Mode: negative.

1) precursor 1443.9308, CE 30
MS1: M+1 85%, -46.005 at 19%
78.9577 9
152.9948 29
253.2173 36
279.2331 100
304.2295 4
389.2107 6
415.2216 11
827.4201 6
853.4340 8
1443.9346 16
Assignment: Best ion formula, uncertain: C79H138NaO17P2-. Likely class: Glycerophospholipids. Another ion of the same compound would help confirm this. Confidence 0.79. Retention time: 484 s.
Fragment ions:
- m/z 253.2173 C16H29O2-
- m/z 279.2331 C18H31O2-
- m/z 1443.9346 C79H138NaO17P2- (precursor)

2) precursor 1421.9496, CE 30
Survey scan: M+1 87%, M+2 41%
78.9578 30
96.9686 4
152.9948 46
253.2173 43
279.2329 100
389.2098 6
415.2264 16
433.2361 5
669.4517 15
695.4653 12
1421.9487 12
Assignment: C79H139O17P2-; most likely C79H140O17P2 as [M-H]-. No structure assigned. Likely class: Glycerophospholipids. Confidence 0.73. Retention time: 486 s.
Fragment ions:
- m/z 152.9948 C3H6O5P-
- m/z 253.2173 C16H29O2-
- m/z 279.2329 C18H31O2-
- m/z 389.2098 C19H34O6P-
- m/z 433.2361 C21H38O7P-
- m/z 1421.9487 C79H139O17P2- (precursor)

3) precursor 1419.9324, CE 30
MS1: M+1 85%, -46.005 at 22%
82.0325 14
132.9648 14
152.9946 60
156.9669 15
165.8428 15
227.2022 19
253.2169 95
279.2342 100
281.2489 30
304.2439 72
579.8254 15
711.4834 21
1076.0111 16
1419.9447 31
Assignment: Best ion formula, uncertain: C79H137O17P2-. A better scan would help confirm this. Confidence 0.73. Retention time: 501 s.
Fragment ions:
- m/z 227.2022 C14H27O2-
- m/z 253.2169 C16H29O2-
- m/z 279.2342 C18H31O2-
- m/z 1419.9447 C79H137O17P2- (precursor)

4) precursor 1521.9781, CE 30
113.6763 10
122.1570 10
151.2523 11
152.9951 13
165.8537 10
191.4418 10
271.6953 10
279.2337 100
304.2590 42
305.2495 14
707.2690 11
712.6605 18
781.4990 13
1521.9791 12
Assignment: Tentatively the lipid CL 78:13 (C87H144O17P2, [M-H]-). Retention time: 501 s.

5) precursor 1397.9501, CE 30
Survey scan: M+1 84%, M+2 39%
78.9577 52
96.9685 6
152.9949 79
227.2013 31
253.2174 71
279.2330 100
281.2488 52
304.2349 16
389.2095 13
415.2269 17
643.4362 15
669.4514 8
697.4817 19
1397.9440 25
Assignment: Tentatively the lipid CL 68:5 (C77H140O17P2, [M-H]-). Confidence 0.54. Retention time: 501 s.
Fragment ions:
- m/z 152.9949 C3H6O5P-
- m/z 227.2013 C14H27O2-
- m/z 253.2174 C16H29O2-
- m/z 279.2330 C18H31O2-
- m/z 389.2095 C19H34O6P-
- m/z 1397.9440 C77H139O17P2- (precursor)

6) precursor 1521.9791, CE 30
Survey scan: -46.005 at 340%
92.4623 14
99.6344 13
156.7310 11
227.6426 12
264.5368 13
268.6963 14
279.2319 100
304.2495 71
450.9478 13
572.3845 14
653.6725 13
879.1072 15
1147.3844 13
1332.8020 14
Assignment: Best ion formula, uncertain: C85H144NaO17P2-. Another ion of the same compound would help confirm this. Some main peaks are unassigned, so the spectrum may be mixed. Retention time: 503 s.

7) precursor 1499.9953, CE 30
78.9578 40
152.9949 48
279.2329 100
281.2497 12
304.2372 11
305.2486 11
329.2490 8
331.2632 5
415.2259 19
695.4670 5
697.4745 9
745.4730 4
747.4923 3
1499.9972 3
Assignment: Tentatively the lipid CL 76:10 (C85H146O17P2, [M-H]-). A better scan would help confirm this. Confidence 0.69. Retention time: 504 s.
Fragment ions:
- m/z 152.9949 C3H6O5P-
- m/z 279.2329 C18H31O2-
- m/z 305.2486 C20H33O2-
- m/z 329.2490 C22H33O2-
- m/z 331.2632 C22H35O2-
- m/z 1499.9972 C85H145O17P2- (precursor)

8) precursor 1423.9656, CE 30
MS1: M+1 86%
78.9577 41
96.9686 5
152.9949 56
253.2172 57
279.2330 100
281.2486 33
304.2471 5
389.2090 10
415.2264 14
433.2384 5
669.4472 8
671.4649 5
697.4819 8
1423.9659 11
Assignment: C79H141O17P2-; most likely C79H142O17P2 as [M-H]-. No structure assigned. Likely class: Glycerophospholipids. Confidence 0.82. Retention time: 505 s.
Fragment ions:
- m/z 96.9686 H2O4P-
- m/z 152.9949 C3H6O5P-
- m/z 253.2172 C16H29O2-
- m/z 279.2330 C18H31O2-
- m/z 389.2090 C19H34O6P-
- m/z 433.2384 C28H33O4-
- m/z 1423.9659 C79H141O17P2- (precursor)

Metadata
Sample origin: Homo sapiens
MS platform: Thermo Q Exactive HF hybrid Orbitrap
Preparation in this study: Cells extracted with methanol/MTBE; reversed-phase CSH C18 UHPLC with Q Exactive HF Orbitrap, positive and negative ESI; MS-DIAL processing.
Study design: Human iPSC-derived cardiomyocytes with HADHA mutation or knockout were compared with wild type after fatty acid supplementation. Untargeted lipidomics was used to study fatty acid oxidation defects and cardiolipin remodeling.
Genotype: HADHA knockout
Mass range: highmz
Treatment: fatty acid supplementation
Time: 6 days
Material: iPSC-derived cardiomyocytes
Method: reversed phase C18, negative mode
Study: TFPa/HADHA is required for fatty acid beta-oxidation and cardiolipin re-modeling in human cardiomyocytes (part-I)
